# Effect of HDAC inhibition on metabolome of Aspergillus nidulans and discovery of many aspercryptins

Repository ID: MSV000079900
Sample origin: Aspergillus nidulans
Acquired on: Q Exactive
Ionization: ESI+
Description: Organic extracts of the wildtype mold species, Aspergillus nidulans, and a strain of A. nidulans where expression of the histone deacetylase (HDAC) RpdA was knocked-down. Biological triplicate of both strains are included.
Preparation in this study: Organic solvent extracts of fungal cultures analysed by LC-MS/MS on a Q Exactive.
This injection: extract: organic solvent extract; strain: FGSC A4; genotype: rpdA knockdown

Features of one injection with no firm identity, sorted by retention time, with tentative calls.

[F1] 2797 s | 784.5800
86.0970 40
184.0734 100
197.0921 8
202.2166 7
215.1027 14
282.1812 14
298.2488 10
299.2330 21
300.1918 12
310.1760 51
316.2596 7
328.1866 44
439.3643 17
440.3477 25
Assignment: Fragments with one fitting formula: 86.0970 C5H12N+.

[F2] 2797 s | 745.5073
86.0970 17 C5H12N+
114.1281 100 C7H16N+
115.1314 11
202.2166 11 C12H28NO+
256.1655 15
271.1288 14 C10H17N5O4+•
289.1393 10
298.2488 25
299.2330 59
300.2366 11
316.2595 17
440.3471 18 C19H46N5O6+
709.4857 18 C36H65N6O8+ (2 H2O lost)
710.4711 25 C36H64N5O9+ (H2O + NH3 lost)
Assignment: Likely formula C36H68N6O10 ([M+H]+, ion C36H69N6O10+).

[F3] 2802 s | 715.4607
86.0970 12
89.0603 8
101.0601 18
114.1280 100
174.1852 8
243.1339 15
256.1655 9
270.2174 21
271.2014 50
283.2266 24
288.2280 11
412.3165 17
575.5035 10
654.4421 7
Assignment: Fragments with one fitting formula: 174.1852 C10H24NO+, 114.1280 C7H16N+, 101.0601 C5H9O2+, 89.0603 C4H9O2+, 86.0970 C5H12N+.

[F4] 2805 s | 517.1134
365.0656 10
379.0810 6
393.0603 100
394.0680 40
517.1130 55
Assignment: Likely formula C28H20O10 ([M+H]+, ion C28H21O10+).

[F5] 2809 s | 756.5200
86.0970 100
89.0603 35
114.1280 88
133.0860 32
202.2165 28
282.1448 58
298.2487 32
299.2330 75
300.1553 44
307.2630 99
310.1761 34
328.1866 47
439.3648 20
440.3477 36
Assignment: Fragments with one fitting formula: 133.0860 C6H13O3+, 114.1280 C7H16N+, 89.0603 C4H9O2+, 86.0970 C5H12N+. Often a marker: 133.0860 (polyethylene glycol unit), 89.0603 (polyethylene glycol unit), 86.0970 (leucine or isoleucine immonium); isomers are possible.

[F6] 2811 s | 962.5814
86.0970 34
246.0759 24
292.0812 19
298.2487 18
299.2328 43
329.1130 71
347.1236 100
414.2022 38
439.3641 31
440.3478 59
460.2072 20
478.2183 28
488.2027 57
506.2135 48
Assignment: Fragments with one fitting formula: 86.0970 C5H12N+. Often a marker: 86.0970 (leucine or isoleucine immonium); isomers are possible.

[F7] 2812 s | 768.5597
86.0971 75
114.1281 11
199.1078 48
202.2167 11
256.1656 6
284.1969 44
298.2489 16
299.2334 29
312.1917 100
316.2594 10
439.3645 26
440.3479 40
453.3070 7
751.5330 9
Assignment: Fragments with one fitting formula: 114.1281 C7H16N+, 86.0971 C5H12N+. Often a marker: 86.0971 (leucine or isoleucine immonium); isomers are possible.

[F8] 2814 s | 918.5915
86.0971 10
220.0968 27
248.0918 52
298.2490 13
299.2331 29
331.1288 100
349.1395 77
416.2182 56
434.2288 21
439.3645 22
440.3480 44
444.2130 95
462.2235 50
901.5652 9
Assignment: Fragments with one fitting formula: 86.0971 C5H12N+.
